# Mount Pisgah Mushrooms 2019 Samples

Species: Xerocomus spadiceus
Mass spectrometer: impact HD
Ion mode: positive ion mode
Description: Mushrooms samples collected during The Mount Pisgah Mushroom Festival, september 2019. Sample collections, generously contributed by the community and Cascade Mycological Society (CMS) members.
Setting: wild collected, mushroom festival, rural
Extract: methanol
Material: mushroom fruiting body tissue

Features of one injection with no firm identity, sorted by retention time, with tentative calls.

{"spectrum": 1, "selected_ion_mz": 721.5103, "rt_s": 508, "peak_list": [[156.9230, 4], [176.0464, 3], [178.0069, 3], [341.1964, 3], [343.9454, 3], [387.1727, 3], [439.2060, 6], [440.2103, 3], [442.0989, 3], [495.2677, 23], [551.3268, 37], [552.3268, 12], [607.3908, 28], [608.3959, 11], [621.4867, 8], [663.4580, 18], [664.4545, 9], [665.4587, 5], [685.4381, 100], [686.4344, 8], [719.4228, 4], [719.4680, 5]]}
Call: Tentative composition C44H70N2O4P+. This ion alone may not settle the call.

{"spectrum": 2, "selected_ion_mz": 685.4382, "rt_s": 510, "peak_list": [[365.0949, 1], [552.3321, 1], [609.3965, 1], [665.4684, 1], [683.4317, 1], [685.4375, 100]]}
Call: Tentative composition C42H63NaO4P+. This ion alone may not settle the call.

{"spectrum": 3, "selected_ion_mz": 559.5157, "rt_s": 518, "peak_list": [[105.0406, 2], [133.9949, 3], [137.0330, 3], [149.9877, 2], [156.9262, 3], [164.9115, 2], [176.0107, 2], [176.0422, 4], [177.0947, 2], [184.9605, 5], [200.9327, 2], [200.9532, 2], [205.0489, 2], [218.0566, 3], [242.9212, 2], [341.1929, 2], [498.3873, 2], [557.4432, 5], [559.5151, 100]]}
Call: Likely inorganic or metal-containing ion. This scan alone may not settle the call.

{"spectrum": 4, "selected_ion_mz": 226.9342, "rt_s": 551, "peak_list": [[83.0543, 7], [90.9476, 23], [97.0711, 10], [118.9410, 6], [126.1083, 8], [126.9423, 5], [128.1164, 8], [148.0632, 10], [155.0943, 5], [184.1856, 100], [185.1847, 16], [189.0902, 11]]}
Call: Likely inorganic or metal-containing ion. This scan alone may not settle the call.

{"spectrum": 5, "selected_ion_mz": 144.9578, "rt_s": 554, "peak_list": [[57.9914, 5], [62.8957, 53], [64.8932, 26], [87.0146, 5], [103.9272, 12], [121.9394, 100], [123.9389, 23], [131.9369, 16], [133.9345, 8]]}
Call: Likely inorganic or metal-containing ion.

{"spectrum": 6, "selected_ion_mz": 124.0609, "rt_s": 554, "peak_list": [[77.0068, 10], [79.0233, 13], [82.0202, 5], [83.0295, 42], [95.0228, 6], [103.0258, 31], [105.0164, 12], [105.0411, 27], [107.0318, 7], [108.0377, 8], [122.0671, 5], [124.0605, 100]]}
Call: Tentative composition C3H10NO4+. This scan alone may not settle the call.

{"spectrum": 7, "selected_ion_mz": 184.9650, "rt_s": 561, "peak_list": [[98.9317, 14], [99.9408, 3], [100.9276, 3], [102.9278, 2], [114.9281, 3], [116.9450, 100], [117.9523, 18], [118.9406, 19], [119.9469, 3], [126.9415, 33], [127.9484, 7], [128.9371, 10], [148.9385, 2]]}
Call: Likely inorganic or metal-containing ion.
